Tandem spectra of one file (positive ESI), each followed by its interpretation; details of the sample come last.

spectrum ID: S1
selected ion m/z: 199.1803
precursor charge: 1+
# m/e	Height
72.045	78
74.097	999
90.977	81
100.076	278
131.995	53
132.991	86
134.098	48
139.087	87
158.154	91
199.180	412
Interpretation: Likely formula C11H22N2O ([M+H]+, ion C11H23N2O+). Estimated probability 0.82. Retention 6.8 min.
Ranked candidates for C11H22N2O [M+H]+: 3-cyclohexyl-1,1-diethylurea, CCN(CC)C(=O)NC1CCCCC1 (0.36); not listed (0.64)
Peaks: 72.045 C3H6NO+; 74.097 C4H12N+; 100.076 C5H10NO+; 158.154 C9H20NO+; 199.180 C11H23N2O+ precursor

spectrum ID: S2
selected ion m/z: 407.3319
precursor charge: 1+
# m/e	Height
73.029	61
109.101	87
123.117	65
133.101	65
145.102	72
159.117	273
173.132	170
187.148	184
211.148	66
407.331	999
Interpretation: Low-mass fragments fit 173.132 C13H17+, 159.117 C12H15+, 145.102 C11H13+, 133.101 C10H13+, 123.117 C9H15+, 109.101 C8H13+, 73.029 C3H5O2+. Tentative formulas, best first: C29H43O+ (score 0.47, explains 70%). Retention 6.2 min.

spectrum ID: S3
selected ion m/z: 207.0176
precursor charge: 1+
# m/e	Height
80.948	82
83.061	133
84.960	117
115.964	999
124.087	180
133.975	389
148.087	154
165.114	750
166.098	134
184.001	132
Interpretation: Reads as inorganic or metal-containing ion. This scan alone may not settle the call. Estimated probability 0.78. Retention 6.8 min.

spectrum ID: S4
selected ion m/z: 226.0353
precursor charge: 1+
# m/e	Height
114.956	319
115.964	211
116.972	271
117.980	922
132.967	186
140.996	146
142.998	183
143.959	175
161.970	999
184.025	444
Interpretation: Reads as inorganic or metal-containing ion. Estimated probability 0.80. Retention 6.8 min.

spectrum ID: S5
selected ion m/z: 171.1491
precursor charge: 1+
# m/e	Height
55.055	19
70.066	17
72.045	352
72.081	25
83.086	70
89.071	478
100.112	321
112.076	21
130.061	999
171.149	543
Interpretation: Likely formula C9H18N2O ([M+H]+, ion C9H19N2O+). Estimated probability 0.92. Retention 6.6 min.
Peaks: 72.045 C3H6NO+; 83.086 C6H11+; 89.071 C3H9N2O+; 100.112 C6H14N+; 171.149 C9H19N2O+ precursor

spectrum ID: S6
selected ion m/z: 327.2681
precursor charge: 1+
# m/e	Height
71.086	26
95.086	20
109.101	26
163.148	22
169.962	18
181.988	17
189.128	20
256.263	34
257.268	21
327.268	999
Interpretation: Tentative composition C23H35O+. Another ion of the same compound would help confirm this. Retention 5.9 min.

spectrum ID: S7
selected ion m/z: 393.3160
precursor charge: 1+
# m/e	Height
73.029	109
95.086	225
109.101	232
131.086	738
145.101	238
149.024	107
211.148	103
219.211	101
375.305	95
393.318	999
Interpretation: Tentative composition C28H41O+. Estimated probability 0.61. Retention 6.0 min.
Ranked candidates for C28H40O [M+H]+: CC(C)C(C)C=CC(C)C1CCC2C3C=CC4=CC(=O)CCC4(C)C3=CCC12C (0.15); C=C1C(=CC=C2CCCC3(C)C2CCC3C(C)C=CC=CC=O)CC(C)CC1C (0.06); not listed (0.79)
Peaks: 95.086 C7H11+; 109.101 C8H13+; 131.086 C10H11+; 145.101 C11H13+; 211.148 C16H19+; 219.211 C16H27+; 375.305 C28H39+; 393.318 C28H41O+ precursor

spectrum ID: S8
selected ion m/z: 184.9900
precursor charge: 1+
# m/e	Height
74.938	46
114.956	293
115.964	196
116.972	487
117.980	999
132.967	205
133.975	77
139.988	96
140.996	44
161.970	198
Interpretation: Reads as inorganic or metal-containing ion. Estimated probability 0.80. Retention 6.5 min.

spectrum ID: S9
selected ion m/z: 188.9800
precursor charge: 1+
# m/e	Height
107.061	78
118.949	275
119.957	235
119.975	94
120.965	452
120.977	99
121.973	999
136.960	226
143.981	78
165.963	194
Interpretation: Reads as inorganic or metal-containing ion. Estimated probability 0.80. Retention 6.4 min.

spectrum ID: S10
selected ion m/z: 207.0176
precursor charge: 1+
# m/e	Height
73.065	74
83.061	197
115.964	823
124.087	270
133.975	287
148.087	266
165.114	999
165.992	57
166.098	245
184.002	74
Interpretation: Reads as inorganic or metal-containing ion. This scan alone may not settle the call. Estimated probability 0.77. Retention 6.3 min.

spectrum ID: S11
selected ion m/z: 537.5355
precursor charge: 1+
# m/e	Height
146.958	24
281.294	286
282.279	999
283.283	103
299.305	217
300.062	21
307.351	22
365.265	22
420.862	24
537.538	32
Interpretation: Tentatively N-[2-(hexadecanoylamino)ethyl]hexadecanamide, CCCCCCCCCCCCCCCC(=O)NCCNC(=O)CCCCCCCCCCCCCCC or a related isomer (C34H68N2O2, [M+H]+). Estimated probability 0.68. Retention 6.9 min.
Ranked candidates for C34H68N2O2 [M+H]+: N-[2-(hexadecanoylamino)ethyl]hexadecanamide, CCCCCCCCCCCCCCCC(=O)NCCNC(=O)CCCCCCCCCCCCCCC (0.68); not listed (0.32)
Peaks: 281.294 C18H37N2+; 282.279 C18H36NO+; 299.305 C18H39N2O+; 537.538 C34H69N2O2+ precursor

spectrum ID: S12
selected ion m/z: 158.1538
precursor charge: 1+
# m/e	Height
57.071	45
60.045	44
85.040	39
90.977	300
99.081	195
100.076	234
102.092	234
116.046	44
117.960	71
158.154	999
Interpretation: Likely formula C9H19NO ([M+H]+, ion C9H20NO+). Estimated probability 0.88. Retention 6.9 min.
Peaks: 57.071 C4H9+; 60.045 C2H6NO+; 99.081 C6H11O+; 100.076 C5H10NO+; 102.092 C5H12NO+; 158.154 C9H20NO+ precursor

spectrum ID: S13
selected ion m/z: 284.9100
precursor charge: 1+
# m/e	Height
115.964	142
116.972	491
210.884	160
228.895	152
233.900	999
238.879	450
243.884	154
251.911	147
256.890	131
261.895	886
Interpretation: Reads as inorganic or metal-containing ion. Estimated probability 0.80. Retention 6.5 min.

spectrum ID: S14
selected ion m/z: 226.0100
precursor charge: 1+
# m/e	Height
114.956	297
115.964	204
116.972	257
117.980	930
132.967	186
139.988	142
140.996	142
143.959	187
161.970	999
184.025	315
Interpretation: Reads as inorganic or metal-containing ion. Estimated probability 0.80. Retention 6.4 min.

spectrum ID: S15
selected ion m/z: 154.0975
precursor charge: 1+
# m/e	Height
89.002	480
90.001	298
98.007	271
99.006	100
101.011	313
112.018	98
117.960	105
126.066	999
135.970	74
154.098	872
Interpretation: Likely formula C7H11N3O ([M+H]+, ion C7H12N3O+). Retention 6.9 min.

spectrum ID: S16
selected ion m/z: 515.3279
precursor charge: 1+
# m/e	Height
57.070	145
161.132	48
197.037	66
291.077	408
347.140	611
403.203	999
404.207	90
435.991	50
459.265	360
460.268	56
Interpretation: Likely formula C31H47O4P ([M+H]+, ion C31H48O4P+). Estimated probability 0.82. Retention 6.0 min.
Peaks: 57.070 C4H9+; 161.132 C12H17+; 197.037 C9H10O3P+; 291.077 C15H16O4P+; 347.140 C19H24O4P+; 403.203 C23H32O4P+; 459.265 C27H40O4P+

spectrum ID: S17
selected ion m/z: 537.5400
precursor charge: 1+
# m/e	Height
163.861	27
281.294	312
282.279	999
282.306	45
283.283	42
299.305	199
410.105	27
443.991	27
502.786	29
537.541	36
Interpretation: [M+H]+ of C34H68N2O2; probably N-[2-(hexadecanoylamino)ethyl]hexadecanamide, CCCCCCCCCCCCCCCC(=O)NCCNC(=O)CCCCCCCCCCCCCCC or a near isomer. Class: Fatty Acyls. Estimated probability 0.72. Retention 6.2 min.
Ranked candidates for C34H68N2O2 [M+H]+: N-[2-(hexadecanoylamino)ethyl]hexadecanamide, CCCCCCCCCCCCCCCC(=O)NCCNC(=O)CCCCCCCCCCCCCCC (0.72); 2-hexyl-N-[2-(2-hexyldecanoylamino)ethyl]decanamide, CCCCCCCCC(CCCCCC)C(=O)NCCNC(=O)C(CCCCCC)CCCCCCCC (0.04); not listed (0.24)
Peaks: 281.294 C18H37N2+; 282.279 C18H36NO+; 299.305 C18H39N2O+; 537.541 C34H69N2O2+ precursor

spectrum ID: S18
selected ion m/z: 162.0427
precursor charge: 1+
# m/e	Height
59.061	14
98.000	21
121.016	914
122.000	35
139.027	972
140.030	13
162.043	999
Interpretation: Probably not a sample metabolite as such: calcium adduct ion, CaC2H10N4O2+. Estimated probability 0.67. Retention 6.5 min.

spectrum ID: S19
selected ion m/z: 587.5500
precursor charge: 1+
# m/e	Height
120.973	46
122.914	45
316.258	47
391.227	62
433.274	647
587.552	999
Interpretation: Ion formula C36H72N2NaO2+; adduct and structure open. Another ion of the same compound would help confirm this. Retention 6.8 min.

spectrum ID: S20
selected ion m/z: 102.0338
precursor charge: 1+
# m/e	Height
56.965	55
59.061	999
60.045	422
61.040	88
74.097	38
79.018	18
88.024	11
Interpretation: Not annotated. Retention 6.5 min.

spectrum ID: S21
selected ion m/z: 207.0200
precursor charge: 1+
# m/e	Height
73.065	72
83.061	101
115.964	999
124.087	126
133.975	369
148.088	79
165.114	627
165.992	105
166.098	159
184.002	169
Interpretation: No confident match or formula. Retention 6.5 min.

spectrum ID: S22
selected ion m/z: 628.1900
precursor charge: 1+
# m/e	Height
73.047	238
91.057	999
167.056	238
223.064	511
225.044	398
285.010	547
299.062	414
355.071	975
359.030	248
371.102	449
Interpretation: Reads as siloxane background ion. Estimated probability 0.95. Retention 5.9 min.

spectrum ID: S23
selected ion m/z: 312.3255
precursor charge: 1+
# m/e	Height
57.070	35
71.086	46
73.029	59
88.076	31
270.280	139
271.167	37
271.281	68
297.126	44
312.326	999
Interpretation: Tentative composition C20H42NO+. Estimated probability 0.69. Retention 5.9 min.
Peaks: 57.070 C4H9+; 71.086 C5H11+; 88.076 C4H10NO+; 270.280 C17H36NO+; 312.326 C20H42NO+ precursor

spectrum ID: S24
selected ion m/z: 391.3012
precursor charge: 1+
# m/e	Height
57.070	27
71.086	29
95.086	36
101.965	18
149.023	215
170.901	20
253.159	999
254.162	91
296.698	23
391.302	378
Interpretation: Tentative formulas, best first: C28H39O+ (score 0.26, explains 56%). Retention 6.2 min.

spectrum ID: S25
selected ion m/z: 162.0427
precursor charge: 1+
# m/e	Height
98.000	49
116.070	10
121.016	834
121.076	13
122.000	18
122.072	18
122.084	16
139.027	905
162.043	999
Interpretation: Probably not a sample metabolite as such: calcium adduct ion, CaC2H10N4O2+. Estimated probability 0.67. Retention 6.0 min.

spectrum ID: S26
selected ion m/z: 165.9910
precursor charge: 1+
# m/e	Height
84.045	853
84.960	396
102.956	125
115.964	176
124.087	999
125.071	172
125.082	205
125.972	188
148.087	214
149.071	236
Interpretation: Unassigned. Retention 6.4 min.

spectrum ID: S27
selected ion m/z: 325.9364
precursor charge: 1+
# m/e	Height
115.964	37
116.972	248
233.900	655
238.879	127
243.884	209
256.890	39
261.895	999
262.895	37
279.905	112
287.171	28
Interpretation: Reads as inorganic or metal-containing ion. Estimated probability 0.80. Retention 6.5 min.

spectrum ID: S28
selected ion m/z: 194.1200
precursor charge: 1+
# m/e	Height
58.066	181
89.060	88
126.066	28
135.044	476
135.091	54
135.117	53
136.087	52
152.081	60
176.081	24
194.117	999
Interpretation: Likely formula C11H15NO2 ([M+H]+, ion C11H16NO2+). Estimated probability 0.88. Retention 6.0 min.
Peaks: 58.066 C3H8N+; 135.044 C8H7O2+; 135.117 C10H15+; 194.117 C11H16NO2+ precursor

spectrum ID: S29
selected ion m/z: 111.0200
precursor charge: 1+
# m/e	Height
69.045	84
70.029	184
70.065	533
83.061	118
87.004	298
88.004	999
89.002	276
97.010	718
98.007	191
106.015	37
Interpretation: No confident match or formula. Retention 6.1 min.

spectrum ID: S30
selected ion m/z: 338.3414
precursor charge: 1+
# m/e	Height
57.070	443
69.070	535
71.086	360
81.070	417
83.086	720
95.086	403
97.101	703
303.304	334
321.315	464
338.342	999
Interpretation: Likely formula C22H43NO ([M+H]+, ion C22H44NO+). Estimated probability 0.95. Retention 6.1 min.
Peaks: 57.070 C4H9+; 69.070 C5H9+; 71.086 C5H11+; 81.070 C6H9+; 83.086 C6H11+; 95.086 C7H11+; 97.101 C7H13+; 303.304 C22H39+; 321.315 C22H41O+; 338.342 C22H44NO+ precursor

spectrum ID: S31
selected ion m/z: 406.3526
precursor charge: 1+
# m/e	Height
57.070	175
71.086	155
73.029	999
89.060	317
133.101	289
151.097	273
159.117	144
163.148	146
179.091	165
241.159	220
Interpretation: Likely formula C22H44O5 ([M+NH4]+, ion C22H48NO5+). Estimated probability 0.86. Retention 6.0 min.
Ranked candidates for C22H44O5 [M+NH4]+: CCCCCCCCCCCCCCCOCCOCCOCCOC=O (in silico) (0.16); not listed (0.84)
Peaks: 57.070 C4H9+; 71.086 C5H11+; 73.029 C3H5O2+; 133.101 C10H13+; 151.097 C6H15O4+; 159.117 C12H15+; 163.148 C12H19+; 179.091 C7H15O5+

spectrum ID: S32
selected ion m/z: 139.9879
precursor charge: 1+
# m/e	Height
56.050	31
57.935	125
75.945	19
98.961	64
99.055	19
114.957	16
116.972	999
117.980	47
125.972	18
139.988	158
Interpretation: Reads as inorganic or metal-containing ion. Estimated probability 0.80. Retention 6.4 min.

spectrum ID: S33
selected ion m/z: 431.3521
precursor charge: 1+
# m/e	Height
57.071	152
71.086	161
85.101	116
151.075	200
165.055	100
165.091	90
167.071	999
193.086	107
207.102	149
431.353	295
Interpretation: Likely formula C28H46O3 ([M+H]+, ion C28H47O3+). Estimated probability 0.75. Retention 6.6 min.
Ranked candidates for C28H46O3 [M+H]+: CC(=CCC1=C(O)C(C)=C(C)C(=O)C1=O)CCCC(C)CCCC(C)CCCC(C)C (0.25); CC1=C(C)C2=C(CCC(C)(CCCC(C)CCCC(C)CCCC(C)C)O2)C(=O)C1=O (0.19); 2-hexadecyl-2,7,8-trimethyl-3,4-dihydrochromene-5,6-dione, CCCCCCCCCCCCCCCCC1(C)CCC2=C(O1)C(C)=C(C)C(=O)C2=O (0.03); not listed (0.53)
Peaks: 57.071 C4H9+; 71.086 C5H11+; 85.101 C6H13+; 151.075 C9H11O2+; 165.055 C9H9O3+; 165.091 C10H13O2+; 167.071 C9H11O3+; 193.086 C11H13O3+; 207.102 C12H15O3+; 431.353 C28H47O3+ precursor

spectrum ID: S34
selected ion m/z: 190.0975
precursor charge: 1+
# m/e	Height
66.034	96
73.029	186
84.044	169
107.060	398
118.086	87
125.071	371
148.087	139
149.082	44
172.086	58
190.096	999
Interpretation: Likely formula C10H11N3O ([M+H]+, ion C10H12N3O+). Estimated probability 0.71. Retention 5.9 min.
Ranked candidates for C10H11N3O [M+H]+: Cc1cc(C)n2c(=O)cc(C)nc2n1 (in silico) (0.12); not listed (0.88)
Peaks: 66.034 C4H4N+; 84.044 C4H6NO+; 107.060 C6H7N2+; 125.071 C6H9N2O+; 148.087 C8H10N3+; 190.096 C10H12N3O+ precursor

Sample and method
Source given for the study: environmental samples
Acquired on: Q Exactive
Study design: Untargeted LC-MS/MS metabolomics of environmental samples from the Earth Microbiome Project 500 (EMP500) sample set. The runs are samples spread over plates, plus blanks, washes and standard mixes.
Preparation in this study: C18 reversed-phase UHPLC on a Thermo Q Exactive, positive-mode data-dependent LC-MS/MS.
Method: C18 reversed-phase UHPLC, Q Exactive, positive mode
Data set: EMP 500 Metabolomics
